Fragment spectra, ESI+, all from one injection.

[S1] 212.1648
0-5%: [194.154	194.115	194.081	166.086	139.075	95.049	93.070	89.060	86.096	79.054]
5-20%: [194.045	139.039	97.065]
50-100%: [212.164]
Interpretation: Ion formula probably C12H22NO2+. This scan alone may not settle the call. Retention time: 2.1 min.

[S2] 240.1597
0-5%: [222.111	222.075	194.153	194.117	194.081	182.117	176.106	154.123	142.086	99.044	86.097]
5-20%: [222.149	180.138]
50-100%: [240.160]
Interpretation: Ion C13H22NO3+, likely [M+H]+ of C13H21NO3; structure open. Retention time: 2.1 min.
Annotated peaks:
- 86.097: C5H12N+
- 99.044: C5H7O2+
- 142.086: C7H12NO2+
- 154.123: C9H16NO+
- 176.106: C11H14NO+
- 180.138: C11H18NO+
- 182.117: C10H16NO2+
- 194.117: C11H16NO2+
- 194.153: C12H20NO+
- 222.149: C13H20NO2+
- 240.160: C13H22NO3+ precursor

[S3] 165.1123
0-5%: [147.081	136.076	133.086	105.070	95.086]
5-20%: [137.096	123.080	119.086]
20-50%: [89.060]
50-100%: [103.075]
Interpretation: [M+H]+ of C7H16O4; a weak lead is Triethylene glycol monomethyl ether, COCCOCCOCCO or something close to it. Retention time: 2.1 min.
Annotated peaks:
- 89.060: C4H9O2+
- 103.075: C5H11O2+
Chance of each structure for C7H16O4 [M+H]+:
- Triethylene glycol monomethyl ether, COCCOCCOCCO: 10%
- none of these: 90%

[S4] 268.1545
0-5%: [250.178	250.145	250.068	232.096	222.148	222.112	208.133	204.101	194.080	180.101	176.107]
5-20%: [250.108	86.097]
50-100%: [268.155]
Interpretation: Composition C14H22NO4+; not identified further. Retention time: 2.1 min.
Annotated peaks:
- 86.097: C5H12N+
- 176.107: C11H14NO+
- 180.101: C10H14NO2+
- 204.101: C12H14NO2+
- 208.133: C12H18NO2+
- 222.112: C12H16NO3+
- 222.148: C13H20NO2+
- 250.145: C14H20NO3+
- 268.155: C14H22NO4+ precursor

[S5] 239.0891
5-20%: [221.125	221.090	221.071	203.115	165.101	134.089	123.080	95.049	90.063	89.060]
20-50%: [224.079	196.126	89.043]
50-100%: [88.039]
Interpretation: Low-mass fragments fit 95.049 C6H7O+, 89.060 C4H9O2+, 88.039 C3H6NO2+. Often a marker: 89.060 (polyethylene glycol unit); isomers are possible. No formula scored well. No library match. Retention time: 2.2 min.

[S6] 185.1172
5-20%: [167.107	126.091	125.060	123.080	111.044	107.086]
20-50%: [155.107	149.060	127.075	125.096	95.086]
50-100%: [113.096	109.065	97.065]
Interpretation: Ion C10H17O3+, likely [M+H]+ of C10H16O3; structure open. Retention time: 2.2 min.
Annotated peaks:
- 95.086: C7H11+
- 97.065: C6H9O+
- 107.086: C8H11+
- 109.065: C7H9O+
- 111.044: C6H7O2+
- 113.096: C7H13O+
- 125.060: C7H9O2+
- 125.096: C8H13O+
- 127.075: C7H11O2+
- 155.107: C9H15O2+
- 167.107: C10H15O2+

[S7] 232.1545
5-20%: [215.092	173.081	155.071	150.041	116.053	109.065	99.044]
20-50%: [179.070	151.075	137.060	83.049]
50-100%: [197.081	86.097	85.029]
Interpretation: Ion formula probably C11H22NO4+. Retention time: 2.3 min.
Annotated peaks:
- 83.049: C5H7O+
- 85.029: C4H5O2+
- 86.097: C5H12N+
- 99.044: C5H7O2+
- 109.065: C7H9O+
- 137.060: C8H9O2+
- 151.075: C9H11O2+
- 155.071: C8H11O3+
- 173.081: C8H13O4+

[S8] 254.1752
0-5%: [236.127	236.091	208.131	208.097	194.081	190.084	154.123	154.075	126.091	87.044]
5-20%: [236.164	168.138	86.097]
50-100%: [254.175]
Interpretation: Ion C14H24NO3+, likely [M+H]+ of C14H23NO3; structure open. This scan alone may not settle the call. Retention time: 2.3 min.
Annotated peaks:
- 86.097: C5H12N+
- 87.044: C4H7O2+
- 126.091: C7H12NO+
- 154.123: C9H16NO+
- 168.138: C10H18NO+
- 236.164: C14H22NO2+
- 254.175: C14H24NO3+ precursor

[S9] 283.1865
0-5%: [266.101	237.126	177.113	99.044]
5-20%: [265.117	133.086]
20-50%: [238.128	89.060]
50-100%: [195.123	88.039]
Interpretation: Mass differences fit C2H7N to 238.128. Low-mass fragments fit 89.060 C4H9O2+. Often a marker: 89.060 (polyethylene glycol unit); isomers are possible. Candidate ion formulas, none certain: C11H27N2O6+ 0.43. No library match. Retention time: 2.3 min.

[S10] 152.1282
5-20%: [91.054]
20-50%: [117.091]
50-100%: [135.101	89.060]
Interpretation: [M+NH4]+ of C6H14O3, probably 2-(2-Ethoxyethoxy)ethanol, CCOCCOCCO. Class: Organooxygen compounds. Retention time: 2.3 min.
Annotated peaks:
- 89.060: C4H9O2+
- 117.091: C6H13O2+
- 135.101: C6H15O3+
Chance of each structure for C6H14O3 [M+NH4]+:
- 2-(2-Ethoxyethoxy)ethanol, CCOCCOCCO: 77%
- none of these: 23%

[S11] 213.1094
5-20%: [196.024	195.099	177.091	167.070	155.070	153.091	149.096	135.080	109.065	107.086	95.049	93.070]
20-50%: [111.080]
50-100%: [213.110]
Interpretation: Mass differences fit H2O to 195.099. Low-mass fragments fit 167.070 C9H11O3+, 155.070 C8H11O3+. No formula scored well. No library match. Retention time: 2.3 min.

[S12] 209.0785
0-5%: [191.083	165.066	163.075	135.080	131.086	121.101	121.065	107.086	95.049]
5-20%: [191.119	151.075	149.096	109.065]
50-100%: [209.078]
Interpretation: Ion formula probably C9H14NaO4+. Retention time: 2.3 min.

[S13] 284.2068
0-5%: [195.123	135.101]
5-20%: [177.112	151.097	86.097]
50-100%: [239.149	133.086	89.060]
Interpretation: Tentatively 3,6,9,12,15-Pentaoxaheptadecan-1-ol, CCOCCOCCOCCOCCOCCO (C12H26O6, [M+NH4]+). Class: Organooxygen compounds. Retention time: 2.4 min.
Annotated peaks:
- 89.060: C4H9O2+
- 151.097: C6H15O4+
- 195.123: C8H19O5+
- 239.149: C10H23O6+
Chance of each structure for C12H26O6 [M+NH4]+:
- 3,6,9,12,15-Pentaoxaheptadecan-1-ol, CCOCCOCCOCCOCCOCCO: 54%
- none of these: 46%

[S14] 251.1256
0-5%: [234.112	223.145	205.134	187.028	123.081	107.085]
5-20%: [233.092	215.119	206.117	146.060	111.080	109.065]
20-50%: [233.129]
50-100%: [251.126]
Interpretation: Composition C12H20NaO4+; not identified further. This ion alone may not settle the call. Retention time: 2.4 min.

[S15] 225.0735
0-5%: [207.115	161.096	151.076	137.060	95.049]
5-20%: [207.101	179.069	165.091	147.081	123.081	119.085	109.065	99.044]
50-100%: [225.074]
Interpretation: Ion C9H14NaO5+, likely [M+Na]+ of C9H14O5; structure open. Retention time: 2.5 min.
Annotated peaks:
- 95.049: C6H7O+
- 99.044: C5H7O2+
- 109.065: C7H9O+
- 137.060: C8H9O2+
- 151.076: C9H11O2+
- 225.074: C9H14NaO5+ precursor

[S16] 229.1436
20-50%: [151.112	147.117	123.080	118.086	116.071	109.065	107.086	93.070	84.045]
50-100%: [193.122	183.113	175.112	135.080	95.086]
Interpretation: Mass differences fit 2 H2O to 193.122, 3 H2O to 175.112. Low-mass fragments fit 151.112 C10H15O+, 109.065 C7H9O+, 107.086 C8H11+, 95.086 C7H11+, 93.070 C7H9+. No formula scored well. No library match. Retention time: 2.5 min.

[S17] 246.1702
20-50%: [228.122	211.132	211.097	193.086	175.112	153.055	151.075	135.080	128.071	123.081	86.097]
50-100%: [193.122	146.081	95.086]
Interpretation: Ion formula probably C12H24NO4+. Retention time: 2.5 min.
Annotated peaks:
- 95.086: C7H11+
- 151.075: C9H11O2+
- 175.112: C12H15O+
- 193.122: C12H17O2+
- 211.132: C12H19O3+

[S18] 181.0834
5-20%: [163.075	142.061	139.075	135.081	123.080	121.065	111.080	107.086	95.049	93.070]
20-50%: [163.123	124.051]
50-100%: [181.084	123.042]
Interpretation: Ion formula probably C8H14NaO3+. This scan alone may not settle the call. Retention time: 2.6 min.
Annotated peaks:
- 93.070: C7H9+
- 95.049: C6H7O+
- 107.086: C8H11+
- 111.080: C7H11O+
- 121.065: C8H9O+
- 123.042: C5H8NaO2+
- 139.075: C8H11O2+
- 181.084: C8H14NaO3+ precursor
Chance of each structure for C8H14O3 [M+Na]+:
- 1-hydroxypropyl 2-methylbut-2-enoate, CC=C(C)C(=O)OC(O)CC: 14%
- 1-hydroxypropyl 3-methylbut-2-enoate, CCC(O)OC(=O)C=C(C)C: 4%
- none of these: 82%

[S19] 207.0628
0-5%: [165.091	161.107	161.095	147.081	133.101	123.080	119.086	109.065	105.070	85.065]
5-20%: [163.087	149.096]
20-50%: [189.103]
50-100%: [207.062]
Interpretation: Ion formula probably C9H12NaO4+. Retention time: 2.6 min.

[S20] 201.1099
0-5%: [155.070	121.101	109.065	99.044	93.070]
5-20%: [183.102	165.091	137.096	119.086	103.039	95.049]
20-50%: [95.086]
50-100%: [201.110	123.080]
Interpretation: Composition C6H13N6O2+; not identified further. This ion alone may not settle the call. Retention time: 2.6 min.

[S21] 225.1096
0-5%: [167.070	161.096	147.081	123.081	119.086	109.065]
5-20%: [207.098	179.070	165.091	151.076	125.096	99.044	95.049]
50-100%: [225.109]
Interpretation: Ion C10H18NaO4+, likely [M+Na]+ of C10H18O4; structure open. This scan alone may not settle the call. Retention time: 2.7 min.
Annotated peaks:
- 95.049: C6H7O+
- 99.044: C5H7O2+
- 109.065: C7H9O+
- 119.086: C9H11+
- 125.096: C8H13O+
- 147.081: C10H11O+
- 151.076: C9H11O2+
- 165.091: C10H13O2+
- 225.109: C10H18NaO4+ precursor

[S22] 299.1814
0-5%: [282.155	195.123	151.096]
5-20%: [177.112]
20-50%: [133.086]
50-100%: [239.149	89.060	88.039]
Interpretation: [M+NH4]+ of C11H23NO7, probably NC(=O)OCCOCCOCCOCCOCCO. Retention time: 2.8 min.
Annotated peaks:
- 88.039: C3H6NO2+
- 89.060: C4H9O2+ (piece *CCOCCO)
- 151.096: C6H15O4+ (piece *OCCOCCOCCO)
- 177.112: C8H17O4+ (piece *CCOCCOCCOCCO)
- 239.149: C10H23O6+ (piece *OCCOCCOCCOCCOCCO)
- 282.155: C11H24NO7+
Chance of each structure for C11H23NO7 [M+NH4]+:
- NC(=O)OCCOCCOCCOCCOCCO: 74%
- none of these: 26%

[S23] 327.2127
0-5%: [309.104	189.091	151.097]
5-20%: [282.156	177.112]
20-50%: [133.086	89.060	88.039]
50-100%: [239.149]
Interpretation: Ion C13H31N2O7+, likely [M+NH4]+ of C13H27NO7; structure open. Retention time: 2.8 min.
Annotated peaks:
- 88.039: C3H6NO2+
- 89.060: C4H9O2+
- 177.112: C8H17O4+
- 239.149: C10H23O6+
- 282.156: C11H24NO7+

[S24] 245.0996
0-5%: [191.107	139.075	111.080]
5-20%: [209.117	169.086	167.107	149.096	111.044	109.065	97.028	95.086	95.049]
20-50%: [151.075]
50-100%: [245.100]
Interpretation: Ion C9H18NaO6+, likely [M+Na]+ of C9H18O6; structure open. This ion alone may not settle the call. Retention time: 2.9 min.
Annotated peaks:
- 95.049: C6H7O+
- 95.086: C7H11+
- 97.028: C5H5O2+
- 109.065: C7H9O+
- 111.044: C6H7O2+
- 111.080: C7H11O+
- 139.075: C8H11O2+
- 151.075: C9H11O2+
- 169.086: C9H13O3+
- 245.100: C9H18NaO6+ precursor

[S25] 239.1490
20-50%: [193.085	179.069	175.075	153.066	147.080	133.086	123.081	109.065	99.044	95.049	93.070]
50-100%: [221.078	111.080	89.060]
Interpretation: Low-mass fragments fit 153.066 C7H9N2O2+, 89.060 C4H9O2+. Often a marker: 89.060 (polyethylene glycol unit); isomers are possible. No formula scored well. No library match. Retention time: 2.9 min.

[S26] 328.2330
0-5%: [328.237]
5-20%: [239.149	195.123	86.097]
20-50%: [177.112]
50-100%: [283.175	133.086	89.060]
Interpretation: Tentatively CCOCCOCCOCCOCCOCCOCCO (C14H30O7, [M+NH4]+). Class: Organooxygen compounds. Retention time: 2.9 min.
Annotated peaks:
- 89.060: C4H9O2+
- 177.112: C8H17O4+
- 195.123: C8H19O5+
- 239.149: C10H23O6+
- 283.175: C12H27O7+
Chance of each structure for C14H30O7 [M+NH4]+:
- CCOCCOCCOCCOCCOCCOCCO: 63%
- none of these: 37%

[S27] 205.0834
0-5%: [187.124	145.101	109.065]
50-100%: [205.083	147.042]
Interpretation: Ion formula probably C10H14NaO3+. Retention time: 2.9 min.
Annotated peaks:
- 109.065: C7H9O+
- 147.042: C7H8NaO2+
- 205.083: C10H14NaO3+ precursor

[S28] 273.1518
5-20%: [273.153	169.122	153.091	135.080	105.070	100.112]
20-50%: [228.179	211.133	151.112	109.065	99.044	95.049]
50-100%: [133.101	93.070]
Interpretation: Ion formula probably C14H25O3S+. Retention time: 2.9 min.
Annotated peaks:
- 93.070: C7H9+
- 95.049: C6H7O+
- 99.044: C5H7O2+
- 105.070: C8H9+
- 109.065: C7H9O+
- 151.112: C10H15O+
- 153.091: C9H13O2+
- 169.122: C10H17O2+
- 211.133: C12H19O3+
- 273.153: C14H25O3S+ precursor

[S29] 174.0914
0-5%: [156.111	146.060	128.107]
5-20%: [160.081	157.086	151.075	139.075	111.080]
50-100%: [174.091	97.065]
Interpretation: Ion formula probably C11H12NO+. Retention time: 3.0 min.
Annotated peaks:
- 97.065: C6H9O+
- 146.060: C9H8NO+
- 174.091: C11H12NO+ precursor

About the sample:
Source given for the study: environmental samples
Mass spectrometer: Q Exactive
Preparation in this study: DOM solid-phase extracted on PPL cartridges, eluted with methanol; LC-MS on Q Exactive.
Setting: water depth 2 m
Material: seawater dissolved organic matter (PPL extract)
Extract: PPL solid-phase extraction, methanol
Title: DOM - Patagonia Fjord
